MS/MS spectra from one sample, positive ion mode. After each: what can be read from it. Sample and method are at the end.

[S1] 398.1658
84.045 ... 226 C4H6NO+
85.029 ... 75 C4H5O2+
96.045 ... 70 C5H6NO+
97.029 ... 98 C5H5O2+
98.061 ... 115 C5H8NO+
99.045 ... 57 C5H7O2+
100.076 ... 52 C5H10NO+
110.060 ... 55 C6H8NO+
111.044 ... 51 C6H7O2+
126.055 ... 825 C6H8NO2+
127.039 ... 59 C6H7O3+
138.055 ... 999 C7H8NO2+
144.066 ... 269 C6H10NO3+
154.050 ... 87 C7H8NO3+
158.082 ... 39
168.066 ... 342 C8H10NO3+
172.060 ... 50 C7H10NO4+
172.097 ... 43 C8H14NO3+
186.076 ... 359 C8H12NO4+
190.108 ... 178 C8H16NO4+
204.087 ... 651 C8H14NO5+
381.123 ... 67
ID: [M+H]+ of C15H27NO11; a weak lead is COC1C(O)C(CO)OC(OC2C(O)C(CO)OC(O)C2NC(C)=O)C1O or something close to it. Eluted at 52 s.

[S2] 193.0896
75.064 ... 14
81.034 ... 13
87.045 ... 11
99.045 ... 61 C5H7O2+
99.064 ... 12
103.039 ... 169 C4H7O3+
113.060 ... 81 C6H9O2+
117.055 ... 26
118.086 ... 12
119.091 ... 18
131.070 ... 999 C6H11O3+
151.087 ... 13
152.095 ... 13
161.100 ... 41
175.086 ... 20
175.123 ... 23
ID: Likely formula C8H17O3S ([M]+, ion C8H17O3S+). Eluted at 38 s.
Structure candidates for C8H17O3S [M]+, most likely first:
- COC(=O)CC(O)CC[S+](C)C (in silico), p=0.14
- not listed, p=0.86

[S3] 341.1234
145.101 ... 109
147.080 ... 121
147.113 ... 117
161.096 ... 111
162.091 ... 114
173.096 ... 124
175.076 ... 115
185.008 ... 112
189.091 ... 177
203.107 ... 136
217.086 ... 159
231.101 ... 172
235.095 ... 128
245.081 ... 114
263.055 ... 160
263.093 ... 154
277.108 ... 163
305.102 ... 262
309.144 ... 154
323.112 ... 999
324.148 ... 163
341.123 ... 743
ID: Likely formula C16H20O8 ([M+H]+, ion C16H21O8+). Eluted at 260 s.

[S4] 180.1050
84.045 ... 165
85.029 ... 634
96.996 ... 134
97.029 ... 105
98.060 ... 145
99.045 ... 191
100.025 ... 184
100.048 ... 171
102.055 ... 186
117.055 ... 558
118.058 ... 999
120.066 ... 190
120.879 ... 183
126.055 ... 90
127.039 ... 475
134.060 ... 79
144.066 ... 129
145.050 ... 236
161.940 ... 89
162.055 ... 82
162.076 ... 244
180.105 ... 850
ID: Unknown. Eluted at 36 s.

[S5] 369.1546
145.101 ... 435 C11H13+
161.096 ... 465 C11H13O+
173.096 ... 436 C12H13O+
185.096 ... 421 C13H13O+
187.112 ... 474 C13H15O+
189.091 ... 596 C12H13O2+
199.112 ... 420 C14H15O+
203.107 ... 623 C13H15O2+
213.091 ... 599
217.086 ... 517 C13H13O3+
217.122 ... 535
231.102 ... 999 C14H15O3+
245.117 ... 740 C15H17O3+
249.111 ... 520
259.096 ... 552 C15H15O4+
263.128 ... 497 C15H19O4+
273.112 ... 708 C16H17O4+
277.107 ... 526 C15H17O5+
291.123 ... 918 C16H19O5+
319.118 ... 624 C17H19O6+
337.130 ... 463 C17H21O7+
351.140 ... 404
ID: Likely formula C18H24O8 ([M+H]+, ion C18H25O8+). Eluted at 370 s.

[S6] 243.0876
105.070 ... 8 C8H9+
109.065 ... 8
119.086 ... 14 C9H11+
123.081 ... 18
137.096 ... 10
145.076 ... 8 C9H9N2+
147.081 ... 8 C10H11O+
151.075 ... 9
165.091 ... 19
169.086 ... 10
172.087 ... 184 C10H10N3+
174.103 ... 15
179.107 ... 8
183.102 ... 27
190.097 ... 8
193.086 ... 10
197.117 ... 8
198.066 ... 26 C11H8N3O+
200.082 ... 26 C11H10N3O+
216.077 ... 178 C11H10N3O2+
218.092 ... 17
243.088 ... 999 C12H11N4O2+ precursor
ID: Likely lumichrome, Cc1cc2nc3[nH]c(=O)[nH]c(=O)c3nc2cc1C or a close isomer (C12H10N4O2, [M+H]+). Eluted at 316 s.

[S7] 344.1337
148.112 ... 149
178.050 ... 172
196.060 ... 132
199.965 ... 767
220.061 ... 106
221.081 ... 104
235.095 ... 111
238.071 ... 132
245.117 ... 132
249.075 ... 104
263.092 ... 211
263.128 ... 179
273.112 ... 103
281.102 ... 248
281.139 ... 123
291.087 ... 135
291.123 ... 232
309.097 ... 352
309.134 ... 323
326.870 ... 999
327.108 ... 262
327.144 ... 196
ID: Likely formula C15H18O8 ([M+NH4]+, ion C15H22NO8+). Eluted at 229 s.

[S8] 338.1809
84.045 ... 147 C4H6NO+
85.029 ... 159 C4H5O2+
87.045 ... 431 C4H7O2+
88.076 ... 154 C4H10NO+
98.024 ... 135 C4H4NO2+
98.060 ... 271 C5H8NO+
111.044 ... 124 C6H7O2+
116.071 ... 146 C5H10NO2+
126.055 ... 167 C6H8NO2+
130.086 ... 865 C6H12NO2+
138.055 ... 122 C7H8NO2+
144.102 ... 137 C7H14NO2+
146.081 ... 186 C6H12NO3+
160.097 ... 407 C7H14NO3+
174.113 ... 154 C8H16NO3+
274.130 ... 133 C12H20NO6+
288.145 ... 164 C13H22NO6+
306.155 ... 999 C13H24NO7+
320.118 ... 181
320.159 ... 138
320.186 ... 148
321.111 ... 122
ID: Likely formula C14H27NO8 ([M+H]+, ion C14H28NO8+). Eluted at 39 s.

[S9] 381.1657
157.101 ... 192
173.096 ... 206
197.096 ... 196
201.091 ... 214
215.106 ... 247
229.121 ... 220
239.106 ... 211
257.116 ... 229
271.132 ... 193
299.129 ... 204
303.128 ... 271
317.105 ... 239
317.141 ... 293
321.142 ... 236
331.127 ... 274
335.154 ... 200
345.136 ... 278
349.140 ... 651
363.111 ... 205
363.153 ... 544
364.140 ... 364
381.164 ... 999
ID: Mass differences fit NH3 to 364.140. Low-mass fragments fit 157.101 C12H13+. Eluted at 251 s.

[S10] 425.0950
83.050 ... 105 C5H7O+
89.042 ... 172 C4H9S+
99.045 ... 125 C5H7O2+
109.065 ... 137 C7H9O+
111.044 ... 210 C6H7O2+
129.055 ... 127 C6H9O3+
137.060 ... 416 C8H9O2+
139.031 ... 642 C8H8Cl+
151.076 ... 111 C9H11O2+
175.008 ... 999 C8H9Cl2+
179.070 ... 166 C10H11O3+
227.107 ... 102 C15H15O2+
245.084 ... 283
259.098 ... 101
269.117 ... 101
281.050 ... 136 C15H15Cl2O+
287.127 ... 112
301.143 ... 98
309.045 ... 170 C16H15Cl2O2+
341.070 ... 242 C17H19Cl2O3+
347.149 ... 115
425.093 ... 176 C18H27Cl2O5S+ precursor
ID: Best ion formula, uncertain: C18H27Cl2O5S+. Eluted at 413 s.

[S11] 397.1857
157.101 ... 633 C12H13+
159.081 ... 649 C11H11O+
199.112 ... 660 C14H15O+
203.106 ... 688 C13H15O2+
213.092 ... 740 C14H13O2+
215.107 ... 637 C14H15O2+
217.086 ... 696 C13H13O3+
227.107 ... 755
231.101 ... 946 C14H15O3+
241.123 ... 865
245.117 ... 787 C15H17O3+
259.097 ... 945
259.133 ... 730
273.112 ... 632
287.091 ... 669
287.128 ... 709 C17H19O4+
301.143 ... 999
305.102 ... 628
319.118 ... 844 C17H19O6+
319.154 ... 976 C18H23O5+
347.150 ... 853 C19H23O6+
361.165 ... 684 C20H25O6+
ID: Likely formula C20H28O8 ([M+H]+, ion C20H29O8+). Eluted at 387 s.

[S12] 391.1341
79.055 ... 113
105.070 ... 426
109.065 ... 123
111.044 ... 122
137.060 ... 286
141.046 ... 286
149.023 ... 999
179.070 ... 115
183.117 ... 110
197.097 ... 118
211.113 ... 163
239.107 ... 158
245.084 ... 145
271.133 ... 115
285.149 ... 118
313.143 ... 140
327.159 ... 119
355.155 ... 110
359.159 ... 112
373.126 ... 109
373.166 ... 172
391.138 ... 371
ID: Mass differences fit H2O to 373.126. Low-mass fragments fit 111.044 C6H7O2+, 109.065 C7H9O+, 105.070 C8H9+, 79.055 C6H7+. Eluted at 355 s.

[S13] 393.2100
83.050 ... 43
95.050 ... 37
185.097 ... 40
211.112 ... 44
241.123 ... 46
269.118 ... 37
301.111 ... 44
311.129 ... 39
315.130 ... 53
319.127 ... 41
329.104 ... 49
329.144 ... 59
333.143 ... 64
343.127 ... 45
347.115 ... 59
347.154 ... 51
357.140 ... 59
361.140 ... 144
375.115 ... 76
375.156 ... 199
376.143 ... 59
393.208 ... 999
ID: Low-mass fragments fit 95.050 C6H7O+, 83.050 C5H7O+. Eluted at 217 s.

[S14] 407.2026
82.066 ... 86 C5H8N+
83.050 ... 126 C5H7O+
84.045 ... 109 C4H6NO+
110.060 ... 395 C6H8NO+
111.045 ... 212 C6H7O2+
125.071 ... 150 C6H9N2O+
126.055 ... 148 C6H8NO2+
128.071 ... 652 C6H10NO2+
135.044 ... 109 C8H7O2+
151.087 ... 146 C8H11N2O+
152.071 ... 157 C8H10NO2+
167.082 ... 179 C8H11N2O2+
169.097 ... 317 C8H13N2O2+
170.081 ... 999 C8H12NO3+
188.092 ... 724 C8H14NO4+
193.098 ... 111 C10H13N2O2+
194.082 ... 103 C10H12NO3+
195.066 ... 82 C10H11O4+
211.108 ... 563 C10H15N2O3+
389.129 ... 208
389.174 ... 85
390.163 ... 79
ID: Likely formula C17H30N2O9 ([M+H]+, ion C17H31N2O9+). Eluted at 168 s.

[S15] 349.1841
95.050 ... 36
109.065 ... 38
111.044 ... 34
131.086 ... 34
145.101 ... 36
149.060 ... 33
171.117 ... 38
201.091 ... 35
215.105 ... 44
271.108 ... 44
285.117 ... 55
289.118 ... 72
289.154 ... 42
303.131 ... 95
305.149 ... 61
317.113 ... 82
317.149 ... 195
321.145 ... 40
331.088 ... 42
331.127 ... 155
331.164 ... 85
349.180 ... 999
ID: Low-mass fragments fit 171.117 C13H15+, 145.101 C11H13+, 131.086 C10H11+, 111.044 C6H7O2+, 109.065 C7H9O+, 95.050 C6H7O+. Eluted at 199 s.

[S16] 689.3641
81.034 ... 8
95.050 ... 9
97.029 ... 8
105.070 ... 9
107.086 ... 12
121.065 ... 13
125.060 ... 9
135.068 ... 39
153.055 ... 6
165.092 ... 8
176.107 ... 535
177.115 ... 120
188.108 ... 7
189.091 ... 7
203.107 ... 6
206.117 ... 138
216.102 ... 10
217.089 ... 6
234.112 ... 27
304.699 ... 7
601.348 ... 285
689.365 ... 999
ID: Candidate ion formulas, none certain: C36H53N2O11+ (score 0.22, explains 93%). Eluted at 383 s.

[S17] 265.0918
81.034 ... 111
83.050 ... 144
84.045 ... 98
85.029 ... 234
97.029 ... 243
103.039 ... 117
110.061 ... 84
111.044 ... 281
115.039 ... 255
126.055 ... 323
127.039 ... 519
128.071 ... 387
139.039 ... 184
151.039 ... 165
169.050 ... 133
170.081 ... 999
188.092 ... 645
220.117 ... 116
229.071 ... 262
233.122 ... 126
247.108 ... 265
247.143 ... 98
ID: Likely formula C10H16O8 ([M+H]+, ion C10H17O8+). Eluted at 65 s.

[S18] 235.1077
105.070 ... 60 C8H9+
111.044 ... 64 C6H7O2+
114.092 ... 55 C6H12NO+
119.086 ... 54 C9H11+
130.065 ... 190 C9H8N+
132.045 ... 101 C8H6NO+
141.055 ... 76 C7H9O3+
143.118 ... 114
147.081 ... 76 C10H11O+
157.076 ... 102 C10H9N2+
158.060 ... 381 C10H8NO+
161.096 ... 86 C11H13O+
175.087 ... 999 C10H11N2O+
189.091 ... 82
189.106 ... 67
199.181 ... 96
203.082 ... 67 C11H11N2O2+
207.113 ... 53 C11H15N2O2+
217.099 ... 327
217.135 ... 229
218.082 ... 109 C12H12NO3+
235.108 ... 974 C12H15N2O3+ precursor
ID: Likely formula C12H14N2O3 ([M+H]+, ion C12H15N2O3+). Eluted at 168 s.
Structure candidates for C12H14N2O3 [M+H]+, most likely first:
- COC(=O)C(N)CC1C(=O)Nc2ccccc21 (in silico), p=0.15
- COC(=O)CC1c2ccccc2NC(=O)C1N, p=0.05
- COC(=O)C1CC2c3ccccc3NOC2N1, p=0.05
- COC(=O)C1CC2(O)c3ccccc3NC2N1, p=0.05
- not listed, p=0.70

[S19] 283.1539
107.086 ... 89 C8H11+
135.080 ... 115 C9H11O+
145.101 ... 124 C11H13+
149.096 ... 131 C10H13O+
151.112 ... 135 C10H15O+
163.075 ... 155 C10H11O2+
163.112 ... 121 C11H15O+
173.096 ... 97 C12H13O+
177.091 ... 142 C11H13O2+
179.107 ... 595 C11H15O2+
191.070 ... 162
191.107 ... 145 C12H15O2+
205.086 ... 100 C12H13O3+
205.122 ... 210 C13H17O2+
219.102 ... 125 C13H15O3+
223.098 ... 160
223.133 ... 999
233.117 ... 126 C14H17O3+
251.091 ... 101
251.127 ... 235
265.143 ... 91
283.153 ... 122 C15H23O5+ precursor
ID: Likely formula C15H22O5 ([M+H]+, ion C15H23O5+). Eluted at 450 s.

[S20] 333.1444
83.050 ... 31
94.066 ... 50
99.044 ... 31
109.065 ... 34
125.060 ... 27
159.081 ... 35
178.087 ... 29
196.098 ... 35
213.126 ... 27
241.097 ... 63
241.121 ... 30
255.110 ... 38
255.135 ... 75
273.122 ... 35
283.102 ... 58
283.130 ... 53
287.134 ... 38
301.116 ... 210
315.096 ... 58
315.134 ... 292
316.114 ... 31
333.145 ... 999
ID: Likely formula C17H20N2O5 ([M+H]+, ion C17H21N2O5+). Eluted at 174 s.

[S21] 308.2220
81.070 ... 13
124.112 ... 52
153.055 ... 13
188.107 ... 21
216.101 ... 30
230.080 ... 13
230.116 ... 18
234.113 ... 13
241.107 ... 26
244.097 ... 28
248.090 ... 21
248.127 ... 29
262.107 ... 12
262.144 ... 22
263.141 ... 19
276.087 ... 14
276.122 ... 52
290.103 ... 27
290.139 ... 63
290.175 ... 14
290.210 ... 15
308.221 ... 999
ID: Likely formula C18H29NO3 ([M+H]+, ion C18H30NO3+). Eluted at 276 s.

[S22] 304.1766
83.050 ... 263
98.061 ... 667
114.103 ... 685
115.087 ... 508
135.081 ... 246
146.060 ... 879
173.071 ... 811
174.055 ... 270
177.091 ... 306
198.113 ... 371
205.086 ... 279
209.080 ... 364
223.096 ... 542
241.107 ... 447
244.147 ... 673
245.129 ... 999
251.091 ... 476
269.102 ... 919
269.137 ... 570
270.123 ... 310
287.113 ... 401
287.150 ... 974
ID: Low-mass fragments fit 115.087 C5H11N2O+, 114.103 C5H12N3+, 98.061 C5H8NO+, 83.050 C5H7O+. Eluted at 186 s.

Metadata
Source given for the study: environmental samples
Acquired on: Q Exactive
Preparation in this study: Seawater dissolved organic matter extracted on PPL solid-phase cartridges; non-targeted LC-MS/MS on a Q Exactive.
Extract: PPL solid-phase extraction
Material: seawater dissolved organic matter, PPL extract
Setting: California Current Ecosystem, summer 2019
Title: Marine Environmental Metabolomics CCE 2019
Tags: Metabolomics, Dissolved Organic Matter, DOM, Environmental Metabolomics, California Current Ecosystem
